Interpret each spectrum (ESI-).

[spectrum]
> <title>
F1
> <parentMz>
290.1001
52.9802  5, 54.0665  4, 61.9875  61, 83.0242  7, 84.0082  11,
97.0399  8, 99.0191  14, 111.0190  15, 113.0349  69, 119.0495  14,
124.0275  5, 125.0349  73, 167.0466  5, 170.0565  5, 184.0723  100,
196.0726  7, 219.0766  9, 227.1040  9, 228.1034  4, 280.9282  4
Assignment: Ranked ion formulas (unconfirmed): C10H16N3O7- (score 0.13, explains 83%). The spectrum may be mixed. Observed at 115 s. CE 57.

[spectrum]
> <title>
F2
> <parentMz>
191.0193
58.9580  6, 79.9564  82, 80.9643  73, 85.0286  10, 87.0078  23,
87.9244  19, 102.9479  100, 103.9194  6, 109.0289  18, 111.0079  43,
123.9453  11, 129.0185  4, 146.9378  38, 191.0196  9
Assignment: The ion is C6H7O7-. Much of the strong signal is not assigned to this ion. The spectrum may be mixed. Observed at 112 s. CE 57.

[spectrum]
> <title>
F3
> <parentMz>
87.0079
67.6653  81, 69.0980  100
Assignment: The ion is C3H3O3-. Possibly formed in the source. Much of the strong signal is not assigned to this ion. Observed at 110 s. CE 57.

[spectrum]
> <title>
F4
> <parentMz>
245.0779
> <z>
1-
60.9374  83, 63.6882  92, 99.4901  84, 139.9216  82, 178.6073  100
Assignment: The ion is C9H13N2O6-. A better scan would help confirm this. Much of the strong signal is not assigned to this ion. Observed at 110 s. CE 57.

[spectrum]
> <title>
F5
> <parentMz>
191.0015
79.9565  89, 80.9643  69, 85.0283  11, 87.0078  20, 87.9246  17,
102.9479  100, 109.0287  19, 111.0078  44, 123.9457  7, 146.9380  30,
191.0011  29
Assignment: Ion formula probably C6H7O5S-. The spectrum may be mixed. Observed at 113 s. CE 57.
Annotated peaks: 80.9643: HO3S- | 85.0283: C4H5O2- | 87.0078: C3H3O3- | 109.0287: C6H5O2- loss of H2O3S | 111.0078: C5H3O3- loss of CH4O2S | 191.0011: C6H7O5S- precursor

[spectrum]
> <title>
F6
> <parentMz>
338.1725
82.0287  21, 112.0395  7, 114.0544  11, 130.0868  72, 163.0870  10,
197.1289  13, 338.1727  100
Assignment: Likely formula C16H25N3O5 ([M-H]-, ion C16H24N3O5-). Observed at 115 s. CE 57.
Annotated peaks: 82.0287: C4H4NO- | 112.0395: C5H6NO2- | 114.0544: C5H8NO2- | 130.0868: C6H12NO2- | 163.0870: C9H11N2O- | 197.1289: C10H17N2O2- | 338.1727: C16H24N3O5- precursor
Chance of each structure for C16H25N3O5 [M-H]-: CCC(C)C(NC(=O)C1CCCN1C(=O)C1CCC(=O)N1)C(=O)O (in silico), p=8% | CC(C)CC(NC(=O)C1CCCN1C(=O)C1CCC(=O)N1)C(=O)O (in silico), p=4% | none of these, p=88%

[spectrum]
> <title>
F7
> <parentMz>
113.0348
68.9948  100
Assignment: The ion is C4H5N2O2-. Possibly formed in the source. Much of the strong signal is not assigned to this ion. The spectrum may be mixed. Observed at 108 s. CE 57.

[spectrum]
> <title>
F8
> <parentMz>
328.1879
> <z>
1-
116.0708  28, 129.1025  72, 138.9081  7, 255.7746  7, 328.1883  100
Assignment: The ion is C15H26N3O5-. A better scan would help confirm this. Observed at 108 s. CE 57.
Annotated peaks: 116.0708: C5H10NO2- | 129.1025: C6H13N2O- | 328.1883: C15H26N3O5- precursor

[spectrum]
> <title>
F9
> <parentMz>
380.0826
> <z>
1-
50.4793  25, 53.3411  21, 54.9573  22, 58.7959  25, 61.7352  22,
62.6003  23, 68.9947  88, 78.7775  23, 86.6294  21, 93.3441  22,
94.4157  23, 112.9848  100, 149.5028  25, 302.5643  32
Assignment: The ion is C12H13F3N5O6-. Another ion of the same compound would help confirm this. Much of the strong signal is not assigned to this ion. Observed at 108 s. CE 57.

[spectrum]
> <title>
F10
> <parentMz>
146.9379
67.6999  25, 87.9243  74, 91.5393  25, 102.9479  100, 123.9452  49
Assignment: Likely iron adduct ion: FeC2H3O4-. Observed at 112 s. CE 57.

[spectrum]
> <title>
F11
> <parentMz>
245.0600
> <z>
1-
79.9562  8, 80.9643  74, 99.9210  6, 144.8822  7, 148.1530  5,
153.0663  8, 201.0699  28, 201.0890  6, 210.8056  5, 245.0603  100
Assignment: Ranked ion formulas (unconfirmed): C9H13N2O4S- (score 0.59, explains 62%). If right, neutral C9H14N2O4S, [M-H]-. Assuming C9H13N2O4S-: main product ions: 201.0699 C8H13N2O2S-, 153.0663 C7H9N2O2-, 80.9643 HO3S-. Neutral losses: CO2 to 201.0699. Observed at 106 s. CE 57.

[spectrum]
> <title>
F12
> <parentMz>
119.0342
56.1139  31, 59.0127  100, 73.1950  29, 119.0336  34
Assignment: The ion is C4H7O4-. A better scan would help confirm this. Observed at 110 s. CE 57.
Annotated peaks: 59.0127: C2H3O2- loss of C2H4O2 | 119.0336: C4H7O4- precursor

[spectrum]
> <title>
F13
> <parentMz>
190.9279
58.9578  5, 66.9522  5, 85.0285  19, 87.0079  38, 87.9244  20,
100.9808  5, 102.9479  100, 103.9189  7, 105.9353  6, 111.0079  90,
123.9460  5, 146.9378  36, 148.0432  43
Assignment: Reads as inorganic or metal-containing ion. The spectrum may be mixed. Observed at 106 s. CE 57.

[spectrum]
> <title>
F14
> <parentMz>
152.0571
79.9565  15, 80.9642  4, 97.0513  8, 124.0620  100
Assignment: Ion formula probably C5H6N5O-. Observed at 113 s. CE 57.

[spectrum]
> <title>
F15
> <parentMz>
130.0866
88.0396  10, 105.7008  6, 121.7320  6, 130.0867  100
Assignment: Ion formula probably C6H12NO2-. A better scan would help confirm this. Observed at 111 s. CE 57.

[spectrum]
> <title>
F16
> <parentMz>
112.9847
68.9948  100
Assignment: [M-H]- of C2HF3O2, probably Trifluoroacetic acid, O=C(O)C(F)(F)F. A better scan would help confirm this. Observed at 112 s. CE 57.
Annotated peaks: 68.9948: CF3- loss of CO2
Chance of each structure for C2HF3O2 [M-H]-: Trifluoroacetic acid, O=C(O)C(F)(F)F, p=77% | none of these, p=23%

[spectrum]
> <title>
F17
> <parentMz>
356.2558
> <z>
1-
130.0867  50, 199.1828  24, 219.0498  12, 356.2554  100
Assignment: Ion formula probably C18H34N3O4-. Observed at 113 s. CE 57.
Annotated peaks: 130.0867: C6H12NO2- | 356.2554: C18H34N3O4- precursor
Chance of each structure for C18H35N3O4 [M-H]-: Leu-leu-leu, CC(C)CC(N)C(=O)NC(CC(C)C)C(=O)NC(CC(C)C)C(=O)O, p=13% | Ile-Ile-Ile, CCC(C)C(N)C(=O)NC(C(=O)NC(C(=O)O)C(C)CC)C(C)CC, p=8% | Ile-Ile-Leu, CCC(C)C(N)C(=O)NC(C(=O)NC(CC(C)C)C(=O)O)C(C)CC, p=5% | Leu-Ile-Ile, CCC(C)C(NC(=O)C(NC(=O)C(N)CC(C)C)C(C)CC)C(=O)O, p=4% | Ile-Leu-Leu, CCC(C)C(N)C(=O)NC(CC(C)C)C(=O)NC(CC(C)C)C(=O)O, p=4% | none of these, p=66%

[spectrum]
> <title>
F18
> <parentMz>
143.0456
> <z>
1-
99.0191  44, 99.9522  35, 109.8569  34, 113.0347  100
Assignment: Likely formula C5H8N2O3 ([M-H]-, ion C5H7N2O3-). Observed at 109 s. CE 57.
Annotated peaks: 99.0191: C3H3N2O2- loss of C2H4O | 113.0347: C4H5N2O2- loss of CH2O
Chance of each structure for C5H8N2O3 [M-H]-: 3-(hydroxymethyl)piperazine-2,5-dione, O=C1CNC(=O)C(CO)N1, p=31% | 5-(hydroxymethyl)-1-methylimidazolidine-2,4-dione, CN1C(=O)NC(=O)C1CO, p=4% | 5-(hydroxymethyl)-3-methylimidazolidine-2,4-dione, CN1C(=O)NC(CO)C1=O, p=3% | none of these, p=62%

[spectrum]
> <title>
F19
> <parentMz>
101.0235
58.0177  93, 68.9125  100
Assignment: Ion formula probably C4H5O3-. A better scan would help confirm this. Observed at 112 s. CE 57.

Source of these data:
Acquired on: Thermo Q Exactive HF hybrid Orbitrap
Run details: dose: 20 µM; medium: Brain Heart Infusion; run type: medium control; material: bacterial growth medium; treatment: Enalaprilmaleate; sample source: bacterial growth media
Project: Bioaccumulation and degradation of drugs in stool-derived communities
